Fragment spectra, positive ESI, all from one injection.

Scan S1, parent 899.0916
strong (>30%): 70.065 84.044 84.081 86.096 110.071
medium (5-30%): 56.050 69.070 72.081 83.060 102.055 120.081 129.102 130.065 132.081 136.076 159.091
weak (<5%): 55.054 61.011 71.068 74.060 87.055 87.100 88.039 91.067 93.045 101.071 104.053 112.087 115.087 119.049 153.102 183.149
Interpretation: Fragments with one fitting formula: 159.091 C10H11N2+, 136.076 C8H10NO+, 132.081 C9H10N+, 130.065 C9H8N+, 129.102 C6H13N2O+, 120.081 C8H10N+, 110.071 C5H8N3+, 102.055 C4H8NO2+, 86.096 C5H12N+, 84.081 C5H10N+, 84.044 C4H6NO+, 83.060 C4H7N2+, 72.081 C4H10N+, 70.065 C4H8N+, 69.070 C5H9+, 56.050 C3H6N+. Possible markers: 136.076 (tyrosine immonium), 110.071 (histidine immonium), 86.096 (leucine or isoleucine immonium). RT = 5.0 min

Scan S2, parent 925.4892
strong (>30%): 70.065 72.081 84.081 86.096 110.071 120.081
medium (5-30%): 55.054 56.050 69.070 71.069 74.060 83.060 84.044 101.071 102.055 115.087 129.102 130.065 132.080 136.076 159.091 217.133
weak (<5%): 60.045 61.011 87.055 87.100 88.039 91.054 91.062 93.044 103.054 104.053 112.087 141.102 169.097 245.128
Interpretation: Fragments with one fitting formula: 159.091 C10H11N2+, 136.076 C8H10NO+, 132.080 C9H10N+, 130.065 C9H8N+, 129.102 C6H13N2O+, 120.081 C8H10N+, 115.087 C5H11N2O+, 110.071 C5H8N3+, 102.055 C4H8NO2+, 101.071 C4H9N2O+, 86.096 C5H12N+, 84.081 C5H10N+, 84.044 C4H6NO+, 83.060 C4H7N2+, 74.060 C3H8NO+, 72.081 C4H10N+, 70.065 C4H8N+, 69.070 C5H9+, 56.050 C3H6N+, 55.054 C4H7+. Possible markers: 120.081 (phenylalanine immonium), 110.071 (histidine immonium), 86.096 (leucine or isoleucine immonium). RT = 5.0 min

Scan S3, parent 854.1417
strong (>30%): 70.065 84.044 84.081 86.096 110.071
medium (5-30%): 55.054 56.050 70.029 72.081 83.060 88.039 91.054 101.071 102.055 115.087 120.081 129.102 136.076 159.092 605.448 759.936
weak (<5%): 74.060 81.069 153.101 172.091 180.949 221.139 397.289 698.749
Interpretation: Fragments with one fitting formula: 159.092 C10H11N2+, 136.076 C8H10NO+, 129.102 C6H13N2O+, 120.081 C8H10N+, 115.087 C5H11N2O+, 110.071 C5H8N3+, 102.055 C4H8NO2+, 101.071 C4H9N2O+, 91.054 C7H7+, 88.039 C3H6NO2+, 86.096 C5H12N+, 84.081 C5H10N+, 84.044 C4H6NO+, 83.060 C4H7N2+, 72.081 C4H10N+, 70.065 C4H8N+, 70.029 C3H4NO+, 56.050 C3H6N+, 55.054 C4H7+. Possible markers: 159.092 (tryptophan immonium), 136.076 (tyrosine immonium), 110.071 (histidine immonium). RT = 5.0 min

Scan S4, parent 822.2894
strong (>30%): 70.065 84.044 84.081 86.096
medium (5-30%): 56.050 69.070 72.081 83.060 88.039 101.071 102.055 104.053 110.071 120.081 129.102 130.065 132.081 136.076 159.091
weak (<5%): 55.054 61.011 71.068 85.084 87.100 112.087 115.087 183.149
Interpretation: Fragments with one fitting formula: 159.091 C10H11N2+, 136.076 C8H10NO+, 132.081 C9H10N+, 130.065 C9H8N+, 129.102 C6H13N2O+, 120.081 C8H10N+, 110.071 C5H8N3+, 102.055 C4H8NO2+, 101.071 C4H9N2O+, 88.039 C3H6NO2+, 86.096 C5H12N+, 84.081 C5H10N+, 84.044 C4H6NO+, 83.060 C4H7N2+, 72.081 C4H10N+, 70.065 C4H8N+, 69.070 C5H9+, 56.050 C3H6N+. Possible markers: 136.076 (tyrosine immonium), 110.071 (histidine immonium), 86.096 (leucine or isoleucine immonium). RT = 5.0 min

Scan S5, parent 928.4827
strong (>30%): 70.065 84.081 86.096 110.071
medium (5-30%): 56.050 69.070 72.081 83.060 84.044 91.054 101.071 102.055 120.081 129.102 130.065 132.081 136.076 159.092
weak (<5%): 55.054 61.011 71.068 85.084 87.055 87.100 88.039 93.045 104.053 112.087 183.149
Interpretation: Fragments with one fitting formula: 159.092 C10H11N2+, 136.076 C8H10NO+, 132.081 C9H10N+, 130.065 C9H8N+, 129.102 C6H13N2O+, 120.081 C8H10N+, 110.071 C5H8N3+, 102.055 C4H8NO2+, 101.071 C4H9N2O+, 91.054 C7H7+, 86.096 C5H12N+, 84.081 C5H10N+, 84.044 C4H6NO+, 83.060 C4H7N2+, 72.081 C4H10N+, 70.065 C4H8N+, 69.070 C5H9+, 56.050 C3H6N+. Possible markers: 136.076 (tyrosine immonium), 110.071 (histidine immonium), 86.096 (leucine or isoleucine immonium). RT = 5.1 min

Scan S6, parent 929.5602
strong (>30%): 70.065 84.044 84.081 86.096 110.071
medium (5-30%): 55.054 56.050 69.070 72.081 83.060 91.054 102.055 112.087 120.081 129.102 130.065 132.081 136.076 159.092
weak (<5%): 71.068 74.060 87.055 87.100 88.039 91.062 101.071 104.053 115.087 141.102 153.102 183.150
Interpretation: Fragments with one fitting formula: 159.092 C10H11N2+, 136.076 C8H10NO+, 132.081 C9H10N+, 130.065 C9H8N+, 129.102 C6H13N2O+, 120.081 C8H10N+, 112.087 C5H10N3+, 110.071 C5H8N3+, 102.055 C4H8NO2+, 91.054 C7H7+, 86.096 C5H12N+, 84.081 C5H10N+, 84.044 C4H6NO+, 83.060 C4H7N2+, 72.081 C4H10N+, 70.065 C4H8N+, 69.070 C5H9+, 56.050 C3H6N+, 55.054 C4H7+. Possible markers: 136.076 (tyrosine immonium), 120.081 (phenylalanine immonium), 110.071 (histidine immonium). RT = 5.1 min

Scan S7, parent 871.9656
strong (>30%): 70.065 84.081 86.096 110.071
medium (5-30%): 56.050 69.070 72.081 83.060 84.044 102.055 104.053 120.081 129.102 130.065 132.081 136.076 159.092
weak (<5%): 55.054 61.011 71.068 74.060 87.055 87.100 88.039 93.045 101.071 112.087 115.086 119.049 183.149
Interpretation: Fragments with one fitting formula: 159.092 C10H11N2+, 136.076 C8H10NO+, 132.081 C9H10N+, 130.065 C9H8N+, 129.102 C6H13N2O+, 120.081 C8H10N+, 110.071 C5H8N3+, 102.055 C4H8NO2+, 86.096 C5H12N+, 84.081 C5H10N+, 84.044 C4H6NO+, 83.060 C4H7N2+, 72.081 C4H10N+, 70.065 C4H8N+, 69.070 C5H9+, 56.050 C3H6N+. Possible markers: 136.076 (tyrosine immonium), 110.071 (histidine immonium), 86.096 (leucine or isoleucine immonium). RT = 5.1 min

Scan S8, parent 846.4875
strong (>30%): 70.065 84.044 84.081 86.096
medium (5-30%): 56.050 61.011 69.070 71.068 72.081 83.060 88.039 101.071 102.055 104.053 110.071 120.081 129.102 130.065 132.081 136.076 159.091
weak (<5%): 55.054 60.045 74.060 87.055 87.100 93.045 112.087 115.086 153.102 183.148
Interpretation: Fragments with one fitting formula: 159.091 C10H11N2+, 136.076 C8H10NO+, 132.081 C9H10N+, 130.065 C9H8N+, 129.102 C6H13N2O+, 120.081 C8H10N+, 110.071 C5H8N3+, 102.055 C4H8NO2+, 101.071 C4H9N2O+, 88.039 C3H6NO2+, 86.096 C5H12N+, 84.081 C5H10N+, 84.044 C4H6NO+, 83.060 C4H7N2+, 72.081 C4H10N+, 70.065 C4H8N+, 69.070 C5H9+, 56.050 C3H6N+. Possible markers: 136.076 (tyrosine immonium), 120.081 (phenylalanine immonium), 110.071 (histidine immonium). RT = 5.1 min

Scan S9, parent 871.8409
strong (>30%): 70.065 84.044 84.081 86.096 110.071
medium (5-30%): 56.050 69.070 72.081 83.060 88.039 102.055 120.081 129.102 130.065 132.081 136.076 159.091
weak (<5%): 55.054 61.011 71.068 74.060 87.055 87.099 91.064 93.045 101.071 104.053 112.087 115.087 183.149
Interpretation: Fragments with one fitting formula: 159.091 C10H11N2+, 136.076 C8H10NO+, 132.081 C9H10N+, 130.065 C9H8N+, 129.102 C6H13N2O+, 120.081 C8H10N+, 110.071 C5H8N3+, 102.055 C4H8NO2+, 88.039 C3H6NO2+, 86.096 C5H12N+, 84.081 C5H10N+, 84.044 C4H6NO+, 83.060 C4H7N2+, 72.081 C4H10N+, 70.065 C4H8N+, 69.070 C5H9+, 56.050 C3H6N+. Possible markers: 136.076 (tyrosine immonium), 110.071 (histidine immonium), 86.096 (leucine or isoleucine immonium). RT = 5.1 min

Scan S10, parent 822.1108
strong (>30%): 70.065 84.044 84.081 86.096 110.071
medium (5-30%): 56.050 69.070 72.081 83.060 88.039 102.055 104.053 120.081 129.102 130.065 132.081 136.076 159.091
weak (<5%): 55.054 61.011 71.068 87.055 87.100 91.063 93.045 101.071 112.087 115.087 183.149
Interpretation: Fragments with one fitting formula: 159.091 C10H11N2+, 136.076 C8H10NO+, 132.081 C9H10N+, 130.065 C9H8N+, 129.102 C6H13N2O+, 120.081 C8H10N+, 110.071 C5H8N3+, 102.055 C4H8NO2+, 88.039 C3H6NO2+, 86.096 C5H12N+, 84.081 C5H10N+, 84.044 C4H6NO+, 83.060 C4H7N2+, 72.081 C4H10N+, 70.065 C4H8N+, 69.070 C5H9+, 56.050 C3H6N+. Possible markers: 136.076 (tyrosine immonium), 110.071 (histidine immonium), 86.096 (leucine or isoleucine immonium). RT = 5.1 min

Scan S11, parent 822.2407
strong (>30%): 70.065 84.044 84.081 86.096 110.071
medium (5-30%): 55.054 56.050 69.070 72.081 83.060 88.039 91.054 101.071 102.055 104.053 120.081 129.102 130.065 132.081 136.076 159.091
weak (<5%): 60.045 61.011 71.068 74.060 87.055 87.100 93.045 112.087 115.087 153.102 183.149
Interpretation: Fragments with one fitting formula: 159.091 C10H11N2+, 136.076 C8H10NO+, 132.081 C9H10N+, 130.065 C9H8N+, 129.102 C6H13N2O+, 120.081 C8H10N+, 110.071 C5H8N3+, 102.055 C4H8NO2+, 101.071 C4H9N2O+, 91.054 C7H7+, 88.039 C3H6NO2+, 86.096 C5H12N+, 84.081 C5H10N+, 84.044 C4H6NO+, 83.060 C4H7N2+, 72.081 C4H10N+, 70.065 C4H8N+, 69.070 C5H9+, 56.050 C3H6N+, 55.054 C4H7+. Possible markers: 136.076 (tyrosine immonium), 120.081 (phenylalanine immonium), 110.071 (histidine immonium). RT = 5.1 min

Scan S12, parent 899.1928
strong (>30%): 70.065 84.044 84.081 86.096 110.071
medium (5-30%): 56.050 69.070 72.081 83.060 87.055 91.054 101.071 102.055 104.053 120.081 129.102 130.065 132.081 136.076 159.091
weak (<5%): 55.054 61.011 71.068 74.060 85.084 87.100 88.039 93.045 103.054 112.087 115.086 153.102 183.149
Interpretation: Fragments with one fitting formula: 159.091 C10H11N2+, 136.076 C8H10NO+, 132.081 C9H10N+, 130.065 C9H8N+, 129.102 C6H13N2O+, 120.081 C8H10N+, 110.071 C5H8N3+, 102.055 C4H8NO2+, 101.071 C4H9N2O+, 91.054 C7H7+, 87.055 C3H7N2O+, 86.096 C5H12N+, 84.081 C5H10N+, 84.044 C4H6NO+, 83.060 C4H7N2+, 72.081 C4H10N+, 70.065 C4H8N+, 69.070 C5H9+, 56.050 C3H6N+. Possible markers: 136.076 (tyrosine immonium), 110.071 (histidine immonium), 86.096 (leucine or isoleucine immonium). RT = 5.1 min

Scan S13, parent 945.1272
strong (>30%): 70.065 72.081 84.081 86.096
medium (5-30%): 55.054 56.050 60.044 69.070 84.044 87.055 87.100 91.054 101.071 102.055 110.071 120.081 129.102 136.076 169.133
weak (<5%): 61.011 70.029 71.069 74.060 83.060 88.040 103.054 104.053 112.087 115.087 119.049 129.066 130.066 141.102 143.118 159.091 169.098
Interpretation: Fragments with one fitting formula: 169.133 C9H17N2O+, 136.076 C8H10NO+, 129.102 C6H13N2O+, 120.081 C8H10N+, 110.071 C5H8N3+, 102.055 C4H8NO2+, 101.071 C4H9N2O+, 91.054 C7H7+, 87.055 C3H7N2O+, 86.096 C5H12N+, 84.081 C5H10N+, 84.044 C4H6NO+, 72.081 C4H10N+, 70.065 C4H8N+, 69.070 C5H9+, 60.044 C2H6NO+, 56.050 C3H6N+, 55.054 C4H7+. Possible markers: 120.081 (phenylalanine immonium), 110.071 (histidine immonium), 86.096 (leucine or isoleucine immonium). RT = 5.1 min

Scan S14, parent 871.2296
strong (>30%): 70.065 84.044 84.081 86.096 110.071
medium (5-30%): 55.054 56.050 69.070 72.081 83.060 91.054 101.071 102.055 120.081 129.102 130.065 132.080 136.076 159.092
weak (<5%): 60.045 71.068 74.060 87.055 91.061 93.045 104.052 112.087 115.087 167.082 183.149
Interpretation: Fragments with one fitting formula: 159.092 C10H11N2+, 136.076 C8H10NO+, 132.080 C9H10N+, 130.065 C9H8N+, 129.102 C6H13N2O+, 120.081 C8H10N+, 110.071 C5H8N3+, 102.055 C4H8NO2+, 101.071 C4H9N2O+, 91.054 C7H7+, 86.096 C5H12N+, 84.081 C5H10N+, 84.044 C4H6NO+, 83.060 C4H7N2+, 72.081 C4H10N+, 70.065 C4H8N+, 69.070 C5H9+, 56.050 C3H6N+, 55.054 C4H7+. Possible markers: 136.076 (tyrosine immonium), 120.081 (phenylalanine immonium), 110.071 (histidine immonium). RT = 5.1 min

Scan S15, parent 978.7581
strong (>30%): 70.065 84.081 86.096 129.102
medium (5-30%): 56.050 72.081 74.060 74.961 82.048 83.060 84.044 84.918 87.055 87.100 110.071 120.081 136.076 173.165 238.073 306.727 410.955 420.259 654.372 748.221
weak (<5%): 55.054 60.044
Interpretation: Fragments with one fitting formula: 173.165 C9H21N2O+, 136.076 C8H10NO+, 129.102 C6H13N2O+, 120.081 C8H10N+, 110.071 C5H8N3+, 87.055 C3H7N2O+, 86.096 C5H12N+, 84.081 C5H10N+, 84.044 C4H6NO+, 83.060 C4H7N2+, 74.060 C3H8NO+, 72.081 C4H10N+, 70.065 C4H8N+, 56.050 C3H6N+. Possible markers: 136.076 (tyrosine immonium), 120.081 (phenylalanine immonium), 110.071 (histidine immonium). RT = 5.1 min

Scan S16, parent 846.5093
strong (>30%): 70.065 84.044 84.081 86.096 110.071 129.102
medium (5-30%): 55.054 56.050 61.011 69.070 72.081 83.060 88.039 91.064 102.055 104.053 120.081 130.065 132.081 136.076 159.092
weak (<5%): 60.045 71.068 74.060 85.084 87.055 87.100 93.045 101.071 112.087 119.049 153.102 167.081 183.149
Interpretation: Fragments with one fitting formula: 159.092 C10H11N2+, 136.076 C8H10NO+, 132.081 C9H10N+, 130.065 C9H8N+, 129.102 C6H13N2O+, 120.081 C8H10N+, 110.071 C5H8N3+, 102.055 C4H8NO2+, 88.039 C3H6NO2+, 86.096 C5H12N+, 84.081 C5H10N+, 84.044 C4H6NO+, 83.060 C4H7N2+, 72.081 C4H10N+, 70.065 C4H8N+, 69.070 C5H9+, 56.050 C3H6N+, 55.054 C4H7+. Possible markers: 136.076 (tyrosine immonium), 120.081 (phenylalanine immonium), 110.071 (histidine immonium). RT = 5.1 min

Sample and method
Organism or sample type: Mus musculus
Instrument: Q Exactive
Study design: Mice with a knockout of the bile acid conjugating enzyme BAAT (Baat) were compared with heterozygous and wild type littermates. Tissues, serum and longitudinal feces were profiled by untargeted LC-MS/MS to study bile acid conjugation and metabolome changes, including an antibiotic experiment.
Extract: 70% methanol
Genotype: wild type
Material: feces
Dataset: BAAT knockout mouse metabolome
